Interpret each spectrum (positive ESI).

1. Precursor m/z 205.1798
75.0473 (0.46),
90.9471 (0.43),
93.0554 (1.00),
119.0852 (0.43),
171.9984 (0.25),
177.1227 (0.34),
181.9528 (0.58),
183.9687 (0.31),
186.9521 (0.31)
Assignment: Tentatively the lipid MG O-8:0 (C11H24O3, [M+H]+). Much of the strong signal is not assigned to this ion. tR 49 s.

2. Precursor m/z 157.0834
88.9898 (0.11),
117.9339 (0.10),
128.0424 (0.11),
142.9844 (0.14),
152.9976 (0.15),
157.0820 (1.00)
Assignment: Tentative composition C6H14NaO3+. This ion alone may not settle the call. tR 49 s.

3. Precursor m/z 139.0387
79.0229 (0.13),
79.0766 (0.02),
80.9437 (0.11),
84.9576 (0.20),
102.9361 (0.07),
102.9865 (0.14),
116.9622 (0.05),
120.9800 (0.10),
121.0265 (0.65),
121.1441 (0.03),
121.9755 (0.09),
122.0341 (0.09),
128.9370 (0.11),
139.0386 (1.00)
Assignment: Tentative composition C7H7O3+. tR 57 s.

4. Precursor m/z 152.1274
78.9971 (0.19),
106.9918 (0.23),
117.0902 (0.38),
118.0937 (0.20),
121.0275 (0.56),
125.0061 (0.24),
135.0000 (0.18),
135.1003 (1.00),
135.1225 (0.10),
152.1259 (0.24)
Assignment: Composition C6H18NO3+; not identified further. This scan alone may not settle the call. tR 51 s.

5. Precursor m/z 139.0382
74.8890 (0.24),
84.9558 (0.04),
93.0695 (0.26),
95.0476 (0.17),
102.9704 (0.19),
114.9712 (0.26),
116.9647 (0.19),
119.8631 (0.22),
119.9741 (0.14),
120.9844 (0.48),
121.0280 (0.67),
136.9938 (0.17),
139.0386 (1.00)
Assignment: Composition C7H7O3+; not identified further. This scan alone may not settle the call. tR 55 s.

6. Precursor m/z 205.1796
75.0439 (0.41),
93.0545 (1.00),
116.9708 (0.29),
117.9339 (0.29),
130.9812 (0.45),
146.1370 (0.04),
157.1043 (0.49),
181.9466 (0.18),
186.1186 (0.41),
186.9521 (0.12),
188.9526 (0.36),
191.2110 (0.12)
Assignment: Likely formula C11H24O3 ([M+H]+, ion C11H25O3+). Much of the strong signal is not assigned to this ion. tR 50 s.

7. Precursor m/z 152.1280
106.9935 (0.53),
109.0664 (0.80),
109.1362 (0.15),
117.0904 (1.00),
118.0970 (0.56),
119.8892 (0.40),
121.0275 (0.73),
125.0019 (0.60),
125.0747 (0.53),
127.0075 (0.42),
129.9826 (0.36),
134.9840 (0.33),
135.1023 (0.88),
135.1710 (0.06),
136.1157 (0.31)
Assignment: Composition C6H18NO3+; not identified further. This scan alone may not settle the call. Much of the strong signal is not assigned to this ion. tR 55 s.

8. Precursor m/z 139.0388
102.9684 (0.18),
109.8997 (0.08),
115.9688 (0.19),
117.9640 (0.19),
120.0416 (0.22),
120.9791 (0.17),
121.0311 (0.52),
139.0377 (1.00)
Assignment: Tentative composition C7H7O3+. tR 59 s.

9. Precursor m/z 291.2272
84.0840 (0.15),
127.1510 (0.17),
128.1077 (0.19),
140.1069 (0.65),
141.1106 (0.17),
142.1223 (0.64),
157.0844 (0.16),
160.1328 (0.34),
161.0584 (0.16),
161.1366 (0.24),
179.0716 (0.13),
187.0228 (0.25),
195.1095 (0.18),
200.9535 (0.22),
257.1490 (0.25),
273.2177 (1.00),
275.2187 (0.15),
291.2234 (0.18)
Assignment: Ranked ion formulas (unconfirmed): C14H31N2O4+, score 0.69. If right, neutral C14H30N2O4, [M+H]+. Under C14H31N2O4+: assigned ions: 273.2177 C14H29N2O3+, 160.1328 C8H18NO2+, 157.0844 C8H13O3+, 142.1223 C8H16NO+, 140.1069 C8H14NO+, 128.1077 C7H14NO+. Neutral losses: H2O to 273.2177. tR 46 s.

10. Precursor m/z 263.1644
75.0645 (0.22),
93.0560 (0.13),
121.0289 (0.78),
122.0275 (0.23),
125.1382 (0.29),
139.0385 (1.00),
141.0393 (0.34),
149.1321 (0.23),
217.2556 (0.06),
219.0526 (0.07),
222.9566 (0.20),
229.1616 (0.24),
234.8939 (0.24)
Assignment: Tentative composition C16H23O3+. Estimated probability 0.70. tR 59 s.
Candidates for C16H22O3 [M+H]+, with the chance of each: non-8-enyl 4-hydroxybenzoate, C=CCCCCCCCOC(=O)c1ccc(O)cc1 0.17; [(E)-non-6-enyl] 4-hydroxybenzoate, CCC=CCCCCCOC(=O)c1ccc(O)cc1 0.14; [(E)-non-5-enyl] 4-hydroxybenzoate, CCCC=CCCCCOC(=O)c1ccc(O)cc1 0.08; Homosalate, CC1CC(OC(=O)c2ccccc2O)CC(C)(C)C1 0.08; [(E)-non-4-enyl] 4-hydroxybenzoate, CCCCC=CCCCOC(=O)c1ccc(O)cc1 0.06; other 0.47
Annotated peaks: 149.1321 C11H17+; 139.0385 C7H7O3+; 121.0289 C7H5O2+

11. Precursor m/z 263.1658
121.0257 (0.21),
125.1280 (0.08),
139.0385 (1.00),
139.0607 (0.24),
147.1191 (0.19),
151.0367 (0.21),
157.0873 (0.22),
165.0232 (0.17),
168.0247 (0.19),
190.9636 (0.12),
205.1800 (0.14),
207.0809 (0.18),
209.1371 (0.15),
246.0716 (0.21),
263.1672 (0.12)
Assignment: Composition C16H23O3+; not identified further. This scan alone may not settle the call. Much of the strong signal is not assigned to this ion. tR 64 s.

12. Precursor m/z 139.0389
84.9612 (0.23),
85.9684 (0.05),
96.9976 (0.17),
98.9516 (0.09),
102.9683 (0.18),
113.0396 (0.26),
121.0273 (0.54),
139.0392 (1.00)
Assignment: Tentative composition C7H7O3+. tR 66 s.

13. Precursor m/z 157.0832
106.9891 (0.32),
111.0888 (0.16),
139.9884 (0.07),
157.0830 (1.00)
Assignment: Tentative composition C6H14NaO3+. This ion alone may not settle the call. tR 47 s.

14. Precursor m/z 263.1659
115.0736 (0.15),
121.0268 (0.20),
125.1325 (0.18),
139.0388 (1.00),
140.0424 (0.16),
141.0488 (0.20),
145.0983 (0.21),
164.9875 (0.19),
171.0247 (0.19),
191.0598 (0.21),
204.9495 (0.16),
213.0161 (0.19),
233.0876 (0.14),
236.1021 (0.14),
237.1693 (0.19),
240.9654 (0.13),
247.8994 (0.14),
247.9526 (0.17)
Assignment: Tentative composition C16H23O3+. This scan alone may not settle the call. Much of the strong signal is not assigned to this ion. tR 53 s.

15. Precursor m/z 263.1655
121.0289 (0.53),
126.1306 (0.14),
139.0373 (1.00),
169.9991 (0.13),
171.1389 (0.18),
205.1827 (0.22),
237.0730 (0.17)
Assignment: Composition C16H23O3+; not identified further. This scan alone may not settle the call. Much of the strong signal is not assigned to this ion. tR 60 s.

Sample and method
Species named by the depositors: Homo sapiens
Instrument: maXis
Study design: Personal beauty products brought in by volunteers were analysed by LC-MS/MS to catalogue ingredients that later appear on skin. The products were sampled before the study (T0) and when volunteers returned to their normal routine (weeks 7-9). Each run is one product from one volunteer.
Method: UPLC-Q-TOF maXis positive mode
Material: personal beauty product
Study: Personal Beauty products used during T0 and T7-T9
Accession: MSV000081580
